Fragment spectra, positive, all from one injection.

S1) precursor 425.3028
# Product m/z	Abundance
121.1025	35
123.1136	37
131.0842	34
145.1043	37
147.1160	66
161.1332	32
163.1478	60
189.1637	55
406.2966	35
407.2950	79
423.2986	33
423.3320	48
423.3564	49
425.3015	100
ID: Small ions: 163.1478 C12H19+, 161.1332 C12H17+. Formula: undetermined. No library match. Retention time: 7.1 min.

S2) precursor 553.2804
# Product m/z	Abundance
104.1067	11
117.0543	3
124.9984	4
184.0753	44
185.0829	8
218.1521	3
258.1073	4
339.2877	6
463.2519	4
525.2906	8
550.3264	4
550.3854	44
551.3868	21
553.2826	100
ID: Small ions: 117.0543 C5H9O3+, 104.1067 C5H14NO+. Often a marker: 104.1067 (choline); isomers are possible. Formula: undetermined. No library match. Retention time: 8.6 min.

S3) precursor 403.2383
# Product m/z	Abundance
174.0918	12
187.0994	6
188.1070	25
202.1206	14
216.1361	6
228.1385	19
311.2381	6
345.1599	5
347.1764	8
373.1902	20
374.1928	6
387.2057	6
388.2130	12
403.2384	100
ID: Best ion formula, uncertain: C26H31N2O2+. This scan alone may not settle the call. Retention time: 9.0 min.
Assigned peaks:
174.0918 C11H12NO+
187.0994 C12H13NO+•
188.1070 C12H14NO+
228.1385 C15H18NO+
345.1599 C22H21N2O2+
347.1764 C22H23N2O2+
373.1902 C24H25N2O2+
387.2057 C25H27N2O2+
388.2130 C25H28N2O2+•
403.2384 C26H31N2O2+ precursor

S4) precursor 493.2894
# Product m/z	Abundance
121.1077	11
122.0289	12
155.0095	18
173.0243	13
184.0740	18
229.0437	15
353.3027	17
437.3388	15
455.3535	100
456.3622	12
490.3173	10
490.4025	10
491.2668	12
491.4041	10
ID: The ion is C22H47NaO8P+. Another ion of the same compound would help confirm this. Some main peaks are unassigned, so the spectrum may be mixed. Retention time: 8.0 min.

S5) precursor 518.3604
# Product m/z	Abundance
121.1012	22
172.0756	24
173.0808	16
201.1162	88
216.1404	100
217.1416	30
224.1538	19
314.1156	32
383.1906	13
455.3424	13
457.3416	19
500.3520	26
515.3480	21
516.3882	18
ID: Small ions: 121.1012 C9H13+. Formula: undetermined. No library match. Retention time: 11.7 min.

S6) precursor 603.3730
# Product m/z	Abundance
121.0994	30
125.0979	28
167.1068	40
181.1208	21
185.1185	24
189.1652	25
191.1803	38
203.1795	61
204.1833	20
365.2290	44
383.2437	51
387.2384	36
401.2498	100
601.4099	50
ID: Formula: undetermined. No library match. Retention time: 7.1 min.

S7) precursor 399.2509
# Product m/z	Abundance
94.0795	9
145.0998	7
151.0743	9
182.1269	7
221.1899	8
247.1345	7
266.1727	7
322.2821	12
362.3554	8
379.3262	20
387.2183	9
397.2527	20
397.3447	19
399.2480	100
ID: Formula: undetermined. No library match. Retention time: 8.5 min.

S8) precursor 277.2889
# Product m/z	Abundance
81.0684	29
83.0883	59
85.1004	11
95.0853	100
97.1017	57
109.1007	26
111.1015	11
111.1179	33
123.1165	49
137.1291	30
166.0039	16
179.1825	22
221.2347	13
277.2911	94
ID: Small ions: 123.1165 C9H15+, 109.1007 C8H13+, 97.1017 C7H13+, 95.0853 C7H11+. Formula: undetermined. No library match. Retention time: 8.6 min.

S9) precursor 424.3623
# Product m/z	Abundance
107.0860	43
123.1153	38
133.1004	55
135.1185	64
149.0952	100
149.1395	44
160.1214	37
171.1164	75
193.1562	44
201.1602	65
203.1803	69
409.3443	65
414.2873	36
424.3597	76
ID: Small ions: 171.1164 C13H15+, 149.1395 C5H17N4O+, 107.0860 C8H11+. Formula: undetermined. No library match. Retention time: 8.0 min.

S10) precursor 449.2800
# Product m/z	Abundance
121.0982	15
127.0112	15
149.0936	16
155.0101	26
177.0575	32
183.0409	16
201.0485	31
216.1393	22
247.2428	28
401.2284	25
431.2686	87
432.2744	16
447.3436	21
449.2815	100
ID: Best ion formula, uncertain: C28H37N2O3+. Retention time: 9.2 min.

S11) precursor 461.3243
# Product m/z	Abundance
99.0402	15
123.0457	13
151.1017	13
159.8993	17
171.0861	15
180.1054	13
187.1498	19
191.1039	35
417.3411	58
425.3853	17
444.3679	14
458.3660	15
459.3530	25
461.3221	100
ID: Formula: undetermined. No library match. Retention time: 11.7 min.

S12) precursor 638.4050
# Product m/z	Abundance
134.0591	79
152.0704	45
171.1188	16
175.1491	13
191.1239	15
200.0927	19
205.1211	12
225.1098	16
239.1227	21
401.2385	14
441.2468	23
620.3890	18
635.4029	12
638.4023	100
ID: Small ions: 152.0704 C8H10NO2+. Formula: undetermined. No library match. Retention time: 7.1 min.

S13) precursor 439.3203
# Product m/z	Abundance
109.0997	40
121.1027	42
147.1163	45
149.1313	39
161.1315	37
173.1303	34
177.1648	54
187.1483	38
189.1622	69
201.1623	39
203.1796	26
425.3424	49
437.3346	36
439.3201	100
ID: The ion is C29H43O3+. Retention time: 7.5 min.

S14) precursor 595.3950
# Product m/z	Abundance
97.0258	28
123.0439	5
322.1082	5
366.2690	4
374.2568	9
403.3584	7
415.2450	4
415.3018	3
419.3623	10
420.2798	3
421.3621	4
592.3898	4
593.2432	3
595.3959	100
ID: Neutral losses: C6H8O6 to 419.3623. Small ions: 123.0439 C7H7O2+. Formula: undetermined. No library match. Retention time: 9.0 min.

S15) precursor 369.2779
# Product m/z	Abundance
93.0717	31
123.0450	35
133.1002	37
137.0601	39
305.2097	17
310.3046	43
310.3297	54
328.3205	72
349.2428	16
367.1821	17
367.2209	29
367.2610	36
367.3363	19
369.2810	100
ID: Small ions: 137.0601 C8H9O2+. Formula: undetermined. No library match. Retention time: 8.3 min.

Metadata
Organism or sample type: Mus musculus
Acquired on: maXis
Method: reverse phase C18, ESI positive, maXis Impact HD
Strain: FVB
Time: 4 months
Extract: ethanol-water (9:1)
Treatment: normal chow diet
Health: no IgA
Material: feces
Antibiotics: none
Title: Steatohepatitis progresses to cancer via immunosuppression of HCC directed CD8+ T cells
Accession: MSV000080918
